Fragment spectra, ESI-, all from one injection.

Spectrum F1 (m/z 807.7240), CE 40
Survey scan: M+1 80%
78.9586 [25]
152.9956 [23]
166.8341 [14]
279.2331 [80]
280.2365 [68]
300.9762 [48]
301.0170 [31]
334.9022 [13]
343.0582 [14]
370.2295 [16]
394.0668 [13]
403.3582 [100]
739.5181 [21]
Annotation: Tentative composition C54H95O4-. Another ion of the same compound would help confirm this. Some main peaks are unassigned, so the spectrum may be mixed. Retention 10.9 min.

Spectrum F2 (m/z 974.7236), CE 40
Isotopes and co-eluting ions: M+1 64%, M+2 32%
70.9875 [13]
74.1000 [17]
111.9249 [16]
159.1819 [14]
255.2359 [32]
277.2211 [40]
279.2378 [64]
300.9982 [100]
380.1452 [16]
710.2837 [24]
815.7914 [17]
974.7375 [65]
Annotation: Tentative composition C57H101NO9P-. This scan alone may not settle the call. Some main peaks are unassigned, so the spectrum may be mixed. Retention 10.9 min.

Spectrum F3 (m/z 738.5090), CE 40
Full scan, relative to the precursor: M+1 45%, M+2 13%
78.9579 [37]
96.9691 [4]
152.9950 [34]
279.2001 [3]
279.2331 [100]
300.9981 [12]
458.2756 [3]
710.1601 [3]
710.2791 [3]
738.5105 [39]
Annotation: The ion is C41H73NO8P-. Retention 10.9 min.

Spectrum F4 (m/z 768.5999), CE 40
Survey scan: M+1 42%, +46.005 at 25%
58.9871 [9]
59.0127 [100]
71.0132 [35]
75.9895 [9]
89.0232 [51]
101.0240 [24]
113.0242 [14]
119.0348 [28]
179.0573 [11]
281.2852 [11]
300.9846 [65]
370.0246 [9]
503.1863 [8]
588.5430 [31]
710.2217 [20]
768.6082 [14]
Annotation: Probably HexCer 38:2;O3, C44H83NO9, as [M-H]-. Retention 10.9 min.
Peak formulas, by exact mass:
- 588.5430 C39H72O3-•
- 179.0573 C9H9NO3-•
- 119.0348 C4H7O4-
- 113.0242 C5H5O3-
- 101.0240 C4H5O3-
- 89.0232 C3H5O3-
- 71.0132 C3H3O2-
- 59.0127 C2H3O2-

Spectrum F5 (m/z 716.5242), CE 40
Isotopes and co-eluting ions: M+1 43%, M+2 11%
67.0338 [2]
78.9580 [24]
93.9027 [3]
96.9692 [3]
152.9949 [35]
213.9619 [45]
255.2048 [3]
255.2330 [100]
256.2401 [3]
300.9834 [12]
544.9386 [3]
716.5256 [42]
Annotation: The ion is C39H75NO8P-. Retention 10.9 min.

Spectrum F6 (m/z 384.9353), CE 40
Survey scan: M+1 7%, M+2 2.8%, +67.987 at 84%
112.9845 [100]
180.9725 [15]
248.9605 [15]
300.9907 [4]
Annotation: Reads as salt cluster ion (C6O6F9Na2-). Retention 10.9 min.

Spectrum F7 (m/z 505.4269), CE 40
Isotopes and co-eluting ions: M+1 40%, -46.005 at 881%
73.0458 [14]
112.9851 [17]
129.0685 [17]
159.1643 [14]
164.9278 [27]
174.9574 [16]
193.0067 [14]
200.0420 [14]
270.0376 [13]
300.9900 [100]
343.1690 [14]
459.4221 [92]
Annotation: The ion is C32H57O4-. Another ion of the same compound would help confirm this. Some main peaks are unassigned, so the spectrum may be mixed. Retention 10.9 min.

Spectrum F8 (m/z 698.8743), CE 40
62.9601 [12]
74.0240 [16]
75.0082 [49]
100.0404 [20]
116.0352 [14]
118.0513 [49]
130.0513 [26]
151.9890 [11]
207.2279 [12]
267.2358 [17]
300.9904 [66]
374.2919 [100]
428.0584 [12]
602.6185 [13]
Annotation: Not annotated. The spectrum may be mixed. Retention 11.0 min.

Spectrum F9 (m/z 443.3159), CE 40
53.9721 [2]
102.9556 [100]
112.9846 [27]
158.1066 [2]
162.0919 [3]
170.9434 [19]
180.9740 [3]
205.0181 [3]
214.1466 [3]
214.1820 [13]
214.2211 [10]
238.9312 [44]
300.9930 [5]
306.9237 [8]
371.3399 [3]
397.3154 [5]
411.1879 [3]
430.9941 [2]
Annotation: The ion is C28H43O4-. Another ion of the same compound would help confirm this. Some main peaks are unassigned, so the spectrum may be mixed. The spectrum may be mixed. Retention 11.0 min.

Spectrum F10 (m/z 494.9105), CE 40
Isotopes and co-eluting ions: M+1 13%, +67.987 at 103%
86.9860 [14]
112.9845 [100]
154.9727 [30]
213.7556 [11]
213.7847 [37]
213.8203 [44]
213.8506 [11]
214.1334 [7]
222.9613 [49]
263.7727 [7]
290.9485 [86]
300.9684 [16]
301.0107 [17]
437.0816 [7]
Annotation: Reads as inorganic or metal-containing ion. Retention 11.0 min.

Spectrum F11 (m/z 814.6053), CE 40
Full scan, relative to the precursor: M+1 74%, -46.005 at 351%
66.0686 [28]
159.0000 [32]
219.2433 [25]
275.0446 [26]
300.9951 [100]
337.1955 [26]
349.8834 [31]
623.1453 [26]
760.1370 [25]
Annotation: Tentative composition C45H84NO11-. Some main peaks are unassigned, so the spectrum may be mixed. Retention 11.0 min.

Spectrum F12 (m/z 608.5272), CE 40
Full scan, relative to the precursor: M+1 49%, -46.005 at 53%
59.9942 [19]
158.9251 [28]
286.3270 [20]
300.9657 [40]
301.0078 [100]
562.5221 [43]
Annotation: Tentative composition C37H70NO5-. Some main peaks are unassigned, so the spectrum may be mixed. Retention 11.0 min.

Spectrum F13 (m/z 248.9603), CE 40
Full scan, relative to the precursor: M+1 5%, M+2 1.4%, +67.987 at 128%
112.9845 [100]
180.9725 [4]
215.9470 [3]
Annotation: Reads as inorganic or metal-containing ion. Retention 11.0 min.

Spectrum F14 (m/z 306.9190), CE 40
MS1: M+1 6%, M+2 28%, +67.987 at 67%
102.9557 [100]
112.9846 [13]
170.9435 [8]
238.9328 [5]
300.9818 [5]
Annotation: Reads as inorganic or metal-containing ion. Retention 11.0 min.

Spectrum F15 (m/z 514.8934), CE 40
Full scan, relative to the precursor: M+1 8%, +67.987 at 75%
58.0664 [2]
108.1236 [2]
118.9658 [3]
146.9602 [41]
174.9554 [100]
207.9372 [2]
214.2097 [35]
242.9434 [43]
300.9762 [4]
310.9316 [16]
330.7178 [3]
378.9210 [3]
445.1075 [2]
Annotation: Reads as inorganic or metal-containing ion. This scan alone may not settle the call. Retention 11.0 min.

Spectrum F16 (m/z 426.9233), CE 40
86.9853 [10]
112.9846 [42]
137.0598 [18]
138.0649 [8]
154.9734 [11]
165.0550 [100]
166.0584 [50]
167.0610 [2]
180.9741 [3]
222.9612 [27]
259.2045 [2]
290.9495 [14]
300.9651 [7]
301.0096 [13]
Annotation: Reads as inorganic or metal-containing ion. The spectrum may be mixed. Retention 11.0 min.

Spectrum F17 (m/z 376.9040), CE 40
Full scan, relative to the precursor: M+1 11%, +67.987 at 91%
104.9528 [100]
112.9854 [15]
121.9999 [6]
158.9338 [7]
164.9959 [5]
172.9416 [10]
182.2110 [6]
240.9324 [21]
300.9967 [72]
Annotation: Reads as inorganic or metal-containing ion. Retention 11.0 min.

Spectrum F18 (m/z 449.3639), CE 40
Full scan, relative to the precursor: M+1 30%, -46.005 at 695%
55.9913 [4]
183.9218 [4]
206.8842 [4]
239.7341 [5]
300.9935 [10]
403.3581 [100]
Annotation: Tentative composition C28H49O4-. Another ion of the same compound would help confirm this. Retention 11.0 min.

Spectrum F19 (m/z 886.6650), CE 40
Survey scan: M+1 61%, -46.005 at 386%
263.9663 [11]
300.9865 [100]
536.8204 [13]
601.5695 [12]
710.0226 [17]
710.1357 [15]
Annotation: Tentative composition C49H92NO12-. Another ion of the same compound would help confirm this. Retention 11.0 min.

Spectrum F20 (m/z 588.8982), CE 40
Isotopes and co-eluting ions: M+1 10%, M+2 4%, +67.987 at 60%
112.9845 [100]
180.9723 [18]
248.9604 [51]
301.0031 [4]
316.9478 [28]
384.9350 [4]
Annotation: Reads as inorganic or metal-containing ion. Retention 11.0 min.

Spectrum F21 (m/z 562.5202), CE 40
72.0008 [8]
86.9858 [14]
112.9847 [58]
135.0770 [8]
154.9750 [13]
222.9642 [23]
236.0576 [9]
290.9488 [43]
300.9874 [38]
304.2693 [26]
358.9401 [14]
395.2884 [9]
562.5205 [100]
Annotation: Reads as inorganic or metal-containing ion. The spectrum may be mixed. Retention 11.0 min.

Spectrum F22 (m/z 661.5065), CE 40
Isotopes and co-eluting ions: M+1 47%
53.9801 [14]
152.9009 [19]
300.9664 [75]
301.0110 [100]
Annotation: Tentative composition C40H69O7-. Some main peaks are unassigned, so the spectrum may be mixed. Retention 11.0 min.

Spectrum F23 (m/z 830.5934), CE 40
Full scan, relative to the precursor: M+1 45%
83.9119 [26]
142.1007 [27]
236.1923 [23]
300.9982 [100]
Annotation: Tentative composition C45H85NO10P-. This scan alone may not settle the call. Retention 11.0 min.

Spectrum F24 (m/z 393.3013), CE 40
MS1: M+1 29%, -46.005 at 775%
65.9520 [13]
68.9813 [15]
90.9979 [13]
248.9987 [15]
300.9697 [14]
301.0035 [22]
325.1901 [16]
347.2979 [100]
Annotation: Tentative composition C24H41O4-. Retention 11.1 min.

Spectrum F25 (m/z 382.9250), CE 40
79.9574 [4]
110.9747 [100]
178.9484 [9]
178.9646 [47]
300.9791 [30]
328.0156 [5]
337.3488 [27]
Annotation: Reads as inorganic or metal-containing ion. The spectrum may be mixed. Retention 11.1 min.

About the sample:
Source: Triticum aestivum
MS platform: Thermo Q Exactive HF-X Orbitrap
Preparation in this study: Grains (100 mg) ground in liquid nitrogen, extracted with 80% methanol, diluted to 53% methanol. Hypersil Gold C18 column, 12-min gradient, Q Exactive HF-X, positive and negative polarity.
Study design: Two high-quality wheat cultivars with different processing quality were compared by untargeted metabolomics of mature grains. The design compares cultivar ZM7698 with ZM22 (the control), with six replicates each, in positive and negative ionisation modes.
Run details: material: grain; extract: 80% methanol; strain: Zhengmai 7698; method: negative polarity, C18
Project: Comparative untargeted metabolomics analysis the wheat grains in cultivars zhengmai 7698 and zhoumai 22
